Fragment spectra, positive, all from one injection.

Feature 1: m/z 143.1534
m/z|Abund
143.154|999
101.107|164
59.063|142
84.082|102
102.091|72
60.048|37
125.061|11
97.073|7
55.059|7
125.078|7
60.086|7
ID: Best ion formula, uncertain: C8H19N2+. The call may need more than this one scan. Elutes at 0.1 min.

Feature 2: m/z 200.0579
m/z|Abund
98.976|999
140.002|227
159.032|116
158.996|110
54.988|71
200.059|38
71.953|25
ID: Probably not a sample metabolite as such: calcium adduct ion, CaC7H14NO3+. Confidence 0.58. Elutes at 0.1 min.

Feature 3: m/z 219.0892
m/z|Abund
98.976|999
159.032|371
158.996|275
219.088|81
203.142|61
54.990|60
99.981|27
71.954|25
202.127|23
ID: Reads as metal adduct ion. Confidence 0.71. Elutes at 0.1 min.

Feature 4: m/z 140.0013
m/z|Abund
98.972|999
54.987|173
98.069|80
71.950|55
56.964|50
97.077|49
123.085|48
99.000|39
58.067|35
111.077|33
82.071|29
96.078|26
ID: Reads as inorganic or metal-containing ion. Confidence 0.80. Elutes at 0.1 min.

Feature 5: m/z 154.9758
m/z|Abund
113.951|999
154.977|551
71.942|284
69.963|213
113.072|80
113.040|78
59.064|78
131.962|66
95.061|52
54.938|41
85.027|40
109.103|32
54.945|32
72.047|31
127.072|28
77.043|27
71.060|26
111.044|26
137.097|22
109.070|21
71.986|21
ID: Reads as inorganic or metal-containing ion. Confidence 0.80. Elutes at 0.1 min.

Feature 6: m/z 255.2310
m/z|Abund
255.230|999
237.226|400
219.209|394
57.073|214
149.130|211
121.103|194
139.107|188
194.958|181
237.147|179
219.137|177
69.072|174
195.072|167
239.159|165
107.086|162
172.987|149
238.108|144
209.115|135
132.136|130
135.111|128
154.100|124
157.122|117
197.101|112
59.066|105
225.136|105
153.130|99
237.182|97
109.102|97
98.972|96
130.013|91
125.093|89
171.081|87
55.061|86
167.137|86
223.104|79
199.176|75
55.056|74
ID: Best ion formula, uncertain: C16H31O2+. Elutes at 0.1 min.

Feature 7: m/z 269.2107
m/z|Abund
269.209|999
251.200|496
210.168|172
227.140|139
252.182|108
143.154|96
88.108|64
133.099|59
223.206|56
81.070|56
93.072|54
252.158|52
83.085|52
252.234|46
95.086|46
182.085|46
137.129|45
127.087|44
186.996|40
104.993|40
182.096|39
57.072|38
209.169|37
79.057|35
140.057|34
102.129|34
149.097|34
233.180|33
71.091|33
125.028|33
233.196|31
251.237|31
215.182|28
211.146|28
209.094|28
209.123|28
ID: Composition C16H29O3+; not identified further. Elutes at 0.2 min.

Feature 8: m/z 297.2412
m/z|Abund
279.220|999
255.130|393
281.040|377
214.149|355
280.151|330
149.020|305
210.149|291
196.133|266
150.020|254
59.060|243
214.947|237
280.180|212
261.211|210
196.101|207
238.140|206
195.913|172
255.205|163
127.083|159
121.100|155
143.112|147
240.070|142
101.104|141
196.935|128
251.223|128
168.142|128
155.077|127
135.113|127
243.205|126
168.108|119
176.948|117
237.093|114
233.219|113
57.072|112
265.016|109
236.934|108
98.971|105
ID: Best ion formula, uncertain: C18H33O3+. A better scan would help confirm this. Elutes at 0.2 min.

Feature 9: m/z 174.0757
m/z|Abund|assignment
128.070|999|C6H10NO2+ (CH2O2 lost)
174.077|294|precursor
114.055|198|C5H8NO2+ (C2H4O2 lost)
85.040|131|
142.109|115|
83.074|82|
82.067|72|
127.085|63|
70.066|57|C4H8N+ (C3H4O4 lost)
99.091|55|
84.082|53|
84.070|38|
142.049|35|
156.063|34|
100.065|23|
58.066|22|
73.067|22|
139.080|22|
ID: Best ion formula, uncertain: C7H12NO4+. The call may need more than this one scan. Confidence 0.84. Elutes at 0.4 min.

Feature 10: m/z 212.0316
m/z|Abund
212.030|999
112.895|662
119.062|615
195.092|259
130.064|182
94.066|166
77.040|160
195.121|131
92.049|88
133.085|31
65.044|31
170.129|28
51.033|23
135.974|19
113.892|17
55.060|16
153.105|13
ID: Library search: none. No formula scored well. By mass alone: 92.049 C6H6N+. Elutes at 0.4 min.

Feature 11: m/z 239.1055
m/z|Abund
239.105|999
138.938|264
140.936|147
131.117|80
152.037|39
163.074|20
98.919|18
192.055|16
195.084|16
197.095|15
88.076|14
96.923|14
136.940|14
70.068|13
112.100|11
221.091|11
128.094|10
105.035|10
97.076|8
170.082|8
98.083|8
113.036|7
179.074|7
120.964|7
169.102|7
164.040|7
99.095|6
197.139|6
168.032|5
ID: Composition C8H19N2O4S+; not identified further. Elutes at 0.4 min.

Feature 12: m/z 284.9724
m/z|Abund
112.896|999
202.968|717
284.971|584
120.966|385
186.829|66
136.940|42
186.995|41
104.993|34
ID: Reads as inorganic or metal-containing ion. Confidence 0.80. Elutes at 0.4 min.

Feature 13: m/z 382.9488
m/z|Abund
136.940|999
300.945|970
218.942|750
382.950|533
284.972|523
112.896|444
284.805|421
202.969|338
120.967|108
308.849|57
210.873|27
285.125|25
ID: Reads as inorganic or metal-containing ion. Confidence 0.80. Elutes at 0.4 min.

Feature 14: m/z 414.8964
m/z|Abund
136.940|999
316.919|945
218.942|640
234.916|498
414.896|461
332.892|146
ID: Reads as inorganic or metal-containing ion. Confidence 0.80. Elutes at 0.4 min.

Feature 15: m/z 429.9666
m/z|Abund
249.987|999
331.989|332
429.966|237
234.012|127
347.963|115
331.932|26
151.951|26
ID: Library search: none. Formula candidates: C9H10N3O13P2+ (score 0.11, explains 100%). Mass differences fit H3PO4 to 331.989. Elutes at 0.4 min.

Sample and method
Species: Homo sapiens
Sample: strain: GSC 8-11; material: cultured cells; genotype: scrambled shRNA control
Data set: Metabolomics Workbench ST000819 - GNPS - Looking for changes in lipid levels with knock out of ACADM (shACADM) (part II)
